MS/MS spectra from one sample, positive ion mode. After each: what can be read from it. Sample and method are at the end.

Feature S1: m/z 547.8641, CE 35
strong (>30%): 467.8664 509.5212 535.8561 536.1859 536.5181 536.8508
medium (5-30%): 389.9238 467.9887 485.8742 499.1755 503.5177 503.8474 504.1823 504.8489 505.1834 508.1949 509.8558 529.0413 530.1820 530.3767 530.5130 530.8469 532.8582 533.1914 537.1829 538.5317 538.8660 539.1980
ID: Reads as inorganic or metal-containing ion. Confidence 0.65.

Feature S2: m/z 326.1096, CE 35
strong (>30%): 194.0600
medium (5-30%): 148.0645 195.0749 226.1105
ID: Ion C12H16N5O6+, likely [M+H]+ of C12H15N5O6; structure open. Class: Purine nucleosides. A better scan would help confirm this. Confidence 0.92.
Chance of each structure for C12H15N5O6 [M+H]+: O=C(O)CNc1ncnc2c1ncn2C1OC(CO)C(O)C1O (in silico), p=0.20; other, p=0.80

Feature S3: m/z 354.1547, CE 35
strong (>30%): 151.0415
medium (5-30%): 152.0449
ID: Ion C17H24NO7+, likely [M+H]+ of C17H23NO7; structure open. Confidence 0.81.
Chance of each structure for C17H23NO7 [M+H]+: COc1cc(C(=O)CC(=O)OC(CC(=O)[O-])C[N+](C)(C)C)ccc1O (in silico), p=0.19; other, p=0.81

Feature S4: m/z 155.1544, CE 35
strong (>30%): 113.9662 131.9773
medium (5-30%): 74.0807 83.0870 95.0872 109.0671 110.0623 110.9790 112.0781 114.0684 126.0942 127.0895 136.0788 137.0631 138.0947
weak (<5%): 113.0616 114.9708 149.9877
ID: Ion formula C9H19N2+; adduct and structure open. A better scan would help confirm this. Much of the strong signal is not assigned to this ion.

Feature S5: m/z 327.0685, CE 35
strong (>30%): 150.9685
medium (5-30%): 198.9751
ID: Reads as inorganic or metal-containing ion. Confidence 0.65.

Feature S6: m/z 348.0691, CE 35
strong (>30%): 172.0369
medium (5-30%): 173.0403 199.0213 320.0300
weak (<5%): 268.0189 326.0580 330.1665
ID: Ion C14H15NNaO8+, likely [M+Na]+ of C14H15NO8; structure open. Class: Organooxygen compounds. Confidence 0.74.
Chance of each structure for C14H15NO8 [M+Na]+: Dihyroxy-1H-indole glucuronide I, O=C(O)C1OC(Oc2cc3[nH]ccc3cc2O)C(O)C(O)C1O, p=0.05; O=C(O)C1OC(OC2C=NOc3ccccc32)C(O)C(O)C1O (in silico), p=0.05; other, p=0.90
Peak formulas, by exact mass: 172.0369 C8H7NNaO2+; 199.0213 C6H8NaO6+

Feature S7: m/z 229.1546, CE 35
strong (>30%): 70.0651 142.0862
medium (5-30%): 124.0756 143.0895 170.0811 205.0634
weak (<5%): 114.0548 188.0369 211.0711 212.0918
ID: Tentatively Tmap, CC(C(=O)N1CCCC1C(=O)[O-])[N+](C)(C)C (C11H21N2O3, [M]+). Confidence 0.63.
Chance of each structure: Tmap, CC(C(=O)N1CCCC1C(=O)[O-])[N+](C)(C)C as [M]+, p=0.63; C[N+](C)(C)CCC(=O)N1CCCC1C(=O)O as [M]+ (in silico), p=0.03; other, p=0.34
Peak formulas, by exact mass: 70.0651 C4H8N+; 124.0756 C7H10NO+; 142.0862 C7H12NO2+ (loss of C4H9NO); 170.0811 C8H12NO3+ (loss of C3H9N)

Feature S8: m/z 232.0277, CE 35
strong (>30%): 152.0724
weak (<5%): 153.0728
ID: Ion formula C8H10NO5S+; adduct and structure open. Much of the strong signal is not assigned to this ion.

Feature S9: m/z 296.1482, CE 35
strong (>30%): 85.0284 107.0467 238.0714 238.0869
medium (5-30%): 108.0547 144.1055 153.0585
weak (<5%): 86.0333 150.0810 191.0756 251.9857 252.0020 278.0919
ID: Ion formula probably C15H22NO5+. Much of the strong signal is not assigned to this ion.

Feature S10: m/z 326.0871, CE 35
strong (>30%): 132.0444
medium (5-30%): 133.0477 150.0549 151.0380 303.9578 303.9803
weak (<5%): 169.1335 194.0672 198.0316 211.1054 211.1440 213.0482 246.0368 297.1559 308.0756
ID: Ion formula probably C14H16NO8+. Confidence 0.64.
Peak formulas, by exact mass: 132.0444 C8H6NO+; 150.0549 C8H8NO2+; 151.0380 C8H7O3+; 194.0672 C6H12NO6+

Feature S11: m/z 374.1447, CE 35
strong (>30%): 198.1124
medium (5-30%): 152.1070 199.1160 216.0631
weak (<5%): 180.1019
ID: Ion C16H24NO9+, likely [M+H]+ of C16H23NO9; structure open. Confidence 0.87.
Peak formulas, by exact mass: 152.1070 C9H14NO+; 180.1019 C10H14NO2+; 198.1124 C10H16NO3+

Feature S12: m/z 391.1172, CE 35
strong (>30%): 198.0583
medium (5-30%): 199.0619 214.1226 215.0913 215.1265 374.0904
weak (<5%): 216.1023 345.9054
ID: Ion formula probably C15H23N2O8S+. Class: Organooxygen compounds. Confidence 0.72.
Chance of each structure for C15H19NO8S [M+NH4]+: CSc1cc(NC(C)=O)ccc1OC1OC(C(=O)O)C(O)C(O)C1O, p=0.37; other, p=0.63
Peak formulas, by exact mass: 198.0583 C9H12NO2S+; 214.1226 C14H16NO+; 215.0913 C10H15O5+; 374.0904 C15H20NO8S+ (loss of NH3)

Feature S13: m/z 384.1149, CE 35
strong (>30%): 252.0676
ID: Tentatively S-N6-succinyladenosine, O=C(O)CC(Nc1ncnc2c1ncn2C1OC(CO)C(O)C1O)C(=O)O (C14H17N5O8, [M+H]+). Confidence 0.59.
Chance of each structure for C14H17N5O8 [M+H]+: S-N6-succinyladenosine, O=C(O)CC(Nc1ncnc2c1ncn2C1OC(CO)C(O)C1O)C(=O)O, p=0.59; other, p=0.41

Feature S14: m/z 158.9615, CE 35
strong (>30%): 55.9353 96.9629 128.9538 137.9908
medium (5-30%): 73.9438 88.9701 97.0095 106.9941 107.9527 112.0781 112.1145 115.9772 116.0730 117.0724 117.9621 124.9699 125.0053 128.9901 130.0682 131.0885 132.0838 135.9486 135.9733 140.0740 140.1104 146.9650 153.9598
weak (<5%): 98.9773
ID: Reads as inorganic or metal-containing ion. Confidence 0.80.

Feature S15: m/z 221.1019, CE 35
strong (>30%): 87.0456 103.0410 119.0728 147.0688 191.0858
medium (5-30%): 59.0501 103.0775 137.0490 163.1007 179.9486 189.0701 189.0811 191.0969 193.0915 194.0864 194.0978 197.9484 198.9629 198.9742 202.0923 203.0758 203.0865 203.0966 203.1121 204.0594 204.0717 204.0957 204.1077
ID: Ion formula probably C9H17O6+. The call may need more than this one scan. Much of the strong signal is not assigned to this ion.
